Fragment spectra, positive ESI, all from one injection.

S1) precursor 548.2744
548.280 | 79 precursor
505.234 | 272 C25H39NaO7P+ loss of C2H5N
407.256 | 295
385.273 | 84 C25H37O3+ loss of C2H7NNaO4P
187.081 | 82
186.077 | 480
185.076 | 351
184.073 | 999
164.008 | 489 C2H8NNaO4P+
120.966 | 720
93.070 | 101 C7H9+
81.070 | 134 C6H9+
79.055 | 80 C6H7+
67.055 | 100 C5H7+
Tentative composition C27H44NNaO7P+. RT 356 s.

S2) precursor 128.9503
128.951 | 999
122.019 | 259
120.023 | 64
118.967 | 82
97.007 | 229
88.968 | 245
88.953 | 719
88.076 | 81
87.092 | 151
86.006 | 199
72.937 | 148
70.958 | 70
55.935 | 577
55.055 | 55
Likely inorganic or metal-containing ion. RT 357 s.

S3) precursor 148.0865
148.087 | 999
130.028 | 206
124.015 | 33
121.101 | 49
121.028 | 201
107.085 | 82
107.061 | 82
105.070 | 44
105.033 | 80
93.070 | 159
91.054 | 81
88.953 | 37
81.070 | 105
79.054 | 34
Ion formula C8H10N3+; adduct and structure open. RT 357 s.

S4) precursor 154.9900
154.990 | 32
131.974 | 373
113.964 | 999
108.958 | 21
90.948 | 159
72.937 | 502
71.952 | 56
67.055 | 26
Likely inorganic or metal-containing ion. RT 358 s.

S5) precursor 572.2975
388.292 | 101
387.289 | 999 C25H39O3+ loss of C3H8NO6P
133.101 | 78 C10H13+
131.086 | 120 C10H11+
119.085 | 131 C9H11+
107.085 | 97 C8H11+
105.070 | 102 C8H9+
95.086 | 178 C7H11+
93.070 | 192 C7H9+
91.054 | 177 C7H7+
88.039 | 102 C3H6NO2+
81.070 | 230 C6H9+
79.054 | 195 C6H7+
67.055 | 257 C5H7+
Tentatively the lipid LPS 22:5 (C28H46NO9P, [M+H]+). RT 358 s.

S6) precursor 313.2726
313.273 | 723 precursor
173.081 | 999
129.054 | 117 C6H9O3+ loss of C13H28
109.101 | 33
99.044 | 362 C5H7O2+
95.085 | 114 C7H11+
85.101 | 127 C6H13+
83.086 | 59 C6H11+
81.070 | 79 C6H9+
71.086 | 208 C5H11+
71.049 | 267 C4H7O+
69.070 | 35
57.070 | 250 C4H9+
57.034 | 112 C3H5O+
Tentative composition C19H37O3+. RT 358 s.

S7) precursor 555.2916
495.157 | 87
313.273 | 632 C19H37O3+
239.236 | 46 C16H31O+
155.010 | 999 C3H8O5P+
109.101 | 80 C8H13+
109.028 | 38
98.984 | 246 H4O4P+
97.101 | 43 C7H13+
95.086 | 163 C7H11+
85.101 | 126 C6H13+
83.086 | 47 C6H11+
81.070 | 82 C6H9+
71.086 | 146 C5H11+
57.070 | 179 C4H9+
Probably LPI 16:0, C25H49O12P, as [M+H-H2O]+. RT 359 s.

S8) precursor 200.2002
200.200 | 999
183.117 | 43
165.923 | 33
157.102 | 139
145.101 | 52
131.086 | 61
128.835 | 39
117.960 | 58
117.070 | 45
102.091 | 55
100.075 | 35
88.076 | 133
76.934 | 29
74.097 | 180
Likely formula C12H25NO ([M+H]+, ion C12H26NO+). RT 360 s.

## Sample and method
Species: Mus musculus
Instrument: Q Exactive
Preparation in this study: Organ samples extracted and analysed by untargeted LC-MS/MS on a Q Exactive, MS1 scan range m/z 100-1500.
Run details: sex: female
Project: ABX 3D Mouse Plates 22-28
Tags: 3DMouse
MassIVE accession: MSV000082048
